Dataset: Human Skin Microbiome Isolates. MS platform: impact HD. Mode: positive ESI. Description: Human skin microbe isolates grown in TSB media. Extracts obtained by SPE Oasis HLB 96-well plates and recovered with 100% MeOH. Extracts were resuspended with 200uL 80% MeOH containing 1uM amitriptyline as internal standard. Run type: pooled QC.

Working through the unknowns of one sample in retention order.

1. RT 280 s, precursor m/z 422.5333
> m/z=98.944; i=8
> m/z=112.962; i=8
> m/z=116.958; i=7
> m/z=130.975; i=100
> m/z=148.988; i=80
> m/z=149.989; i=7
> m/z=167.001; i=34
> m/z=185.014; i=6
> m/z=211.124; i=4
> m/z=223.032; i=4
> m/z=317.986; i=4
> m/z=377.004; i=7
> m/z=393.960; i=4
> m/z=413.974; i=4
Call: Reads as inorganic or metal-containing ion. (p = 0.80)

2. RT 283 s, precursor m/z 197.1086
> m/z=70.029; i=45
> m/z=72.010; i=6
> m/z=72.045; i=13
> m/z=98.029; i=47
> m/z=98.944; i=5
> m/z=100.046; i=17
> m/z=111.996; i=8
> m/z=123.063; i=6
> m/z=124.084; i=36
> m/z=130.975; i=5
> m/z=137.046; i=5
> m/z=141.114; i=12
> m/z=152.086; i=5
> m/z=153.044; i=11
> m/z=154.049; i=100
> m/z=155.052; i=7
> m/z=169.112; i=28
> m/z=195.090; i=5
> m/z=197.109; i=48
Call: No formula scored well. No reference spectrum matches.

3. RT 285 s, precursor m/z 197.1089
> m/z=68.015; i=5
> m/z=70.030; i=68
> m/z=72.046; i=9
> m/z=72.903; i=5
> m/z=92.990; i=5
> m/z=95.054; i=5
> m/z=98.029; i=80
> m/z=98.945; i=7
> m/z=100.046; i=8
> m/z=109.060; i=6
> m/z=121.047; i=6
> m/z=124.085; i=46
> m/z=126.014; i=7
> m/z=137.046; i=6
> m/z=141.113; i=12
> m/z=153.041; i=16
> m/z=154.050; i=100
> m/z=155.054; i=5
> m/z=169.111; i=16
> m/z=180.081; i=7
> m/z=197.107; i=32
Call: No formula scored well. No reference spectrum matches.

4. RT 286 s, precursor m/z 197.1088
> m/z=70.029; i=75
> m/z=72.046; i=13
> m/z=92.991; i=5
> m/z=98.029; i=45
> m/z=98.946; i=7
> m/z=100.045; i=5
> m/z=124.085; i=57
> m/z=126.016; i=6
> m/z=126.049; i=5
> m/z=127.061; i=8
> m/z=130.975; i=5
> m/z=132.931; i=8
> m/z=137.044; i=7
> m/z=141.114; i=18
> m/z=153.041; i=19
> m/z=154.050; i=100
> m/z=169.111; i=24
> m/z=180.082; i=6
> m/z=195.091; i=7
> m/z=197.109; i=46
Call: No formula scored well. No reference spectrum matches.

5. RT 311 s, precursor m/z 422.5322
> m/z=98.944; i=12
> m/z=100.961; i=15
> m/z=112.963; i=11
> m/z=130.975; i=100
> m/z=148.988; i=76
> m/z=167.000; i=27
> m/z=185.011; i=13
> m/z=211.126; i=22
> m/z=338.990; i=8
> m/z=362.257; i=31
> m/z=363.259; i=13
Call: Reads as inorganic or metal-containing ion. (p = 0.80)

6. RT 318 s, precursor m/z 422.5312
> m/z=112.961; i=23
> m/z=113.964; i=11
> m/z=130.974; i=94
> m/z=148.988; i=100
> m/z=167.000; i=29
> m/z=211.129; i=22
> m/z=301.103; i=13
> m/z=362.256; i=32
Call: Reads as inorganic or metal-containing ion. (p = 0.80)

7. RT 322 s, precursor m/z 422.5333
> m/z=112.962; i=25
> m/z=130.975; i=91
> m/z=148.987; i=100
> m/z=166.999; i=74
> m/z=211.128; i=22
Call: Reads as inorganic or metal-containing ion. (p = 0.80)

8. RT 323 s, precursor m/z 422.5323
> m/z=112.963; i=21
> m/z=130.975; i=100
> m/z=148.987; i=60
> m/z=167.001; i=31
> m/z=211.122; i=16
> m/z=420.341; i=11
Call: Reads as inorganic or metal-containing ion. (p = 0.80)

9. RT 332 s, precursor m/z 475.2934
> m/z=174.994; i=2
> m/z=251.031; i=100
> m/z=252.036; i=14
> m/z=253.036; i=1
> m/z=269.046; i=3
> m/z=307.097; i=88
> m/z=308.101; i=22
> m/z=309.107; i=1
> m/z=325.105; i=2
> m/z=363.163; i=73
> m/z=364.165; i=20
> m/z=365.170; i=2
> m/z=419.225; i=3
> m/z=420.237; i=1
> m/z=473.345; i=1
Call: Ion formula probably C26H35N8O+. Another ion of the same compound would help confirm this. Some main peaks are unassigned, so the spectrum may be mixed.

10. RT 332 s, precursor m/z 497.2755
> m/z=235.034; i=1
> m/z=365.170; i=1
> m/z=385.146; i=3
> m/z=441.211; i=33; ann=C22H26N8NaO+
> m/z=442.216; i=8
> m/z=497.275; i=100; ann=C26H34N8NaO+ precursor
Call: Ion formula probably C26H34N8NaO+. This scan alone may not settle the call. (p = 0.78)

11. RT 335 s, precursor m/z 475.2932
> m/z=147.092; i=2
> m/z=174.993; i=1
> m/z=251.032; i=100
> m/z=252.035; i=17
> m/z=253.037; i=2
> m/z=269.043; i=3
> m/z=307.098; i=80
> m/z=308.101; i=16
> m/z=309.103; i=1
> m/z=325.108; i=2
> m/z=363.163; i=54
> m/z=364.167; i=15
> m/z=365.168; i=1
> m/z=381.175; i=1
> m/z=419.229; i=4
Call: Ion formula probably C26H35N8O+. Another ion of the same compound would help confirm this. Some main peaks are unassigned, so the spectrum may be mixed.

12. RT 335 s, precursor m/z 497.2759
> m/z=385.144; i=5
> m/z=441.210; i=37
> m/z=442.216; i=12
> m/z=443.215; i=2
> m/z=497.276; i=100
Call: Ion formula probably C26H34N8NaO+. This scan alone may not settle the call.

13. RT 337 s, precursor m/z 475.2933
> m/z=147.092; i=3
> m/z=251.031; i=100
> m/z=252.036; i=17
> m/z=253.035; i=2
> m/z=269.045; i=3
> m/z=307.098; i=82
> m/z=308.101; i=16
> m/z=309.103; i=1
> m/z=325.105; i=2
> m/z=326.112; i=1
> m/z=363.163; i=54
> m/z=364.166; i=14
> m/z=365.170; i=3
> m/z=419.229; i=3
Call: Ion formula probably C26H35N8O+. Another ion of the same compound would help confirm this. Some main peaks are unassigned, so the spectrum may be mixed.

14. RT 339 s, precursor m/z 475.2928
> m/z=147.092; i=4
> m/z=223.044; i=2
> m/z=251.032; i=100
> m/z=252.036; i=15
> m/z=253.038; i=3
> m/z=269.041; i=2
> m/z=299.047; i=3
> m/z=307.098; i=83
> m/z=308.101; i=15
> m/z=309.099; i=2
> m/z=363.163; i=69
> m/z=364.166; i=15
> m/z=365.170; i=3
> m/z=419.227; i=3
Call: Ion formula probably C26H35N8O+. Another ion of the same compound would help confirm this. Some main peaks are unassigned, so the spectrum may be mixed.

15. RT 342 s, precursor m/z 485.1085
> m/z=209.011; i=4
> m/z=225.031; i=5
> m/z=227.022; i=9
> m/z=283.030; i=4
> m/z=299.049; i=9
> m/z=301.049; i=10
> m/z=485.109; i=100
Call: Reads as siloxane background ion. This scan alone may not settle the call. (p = 0.93)
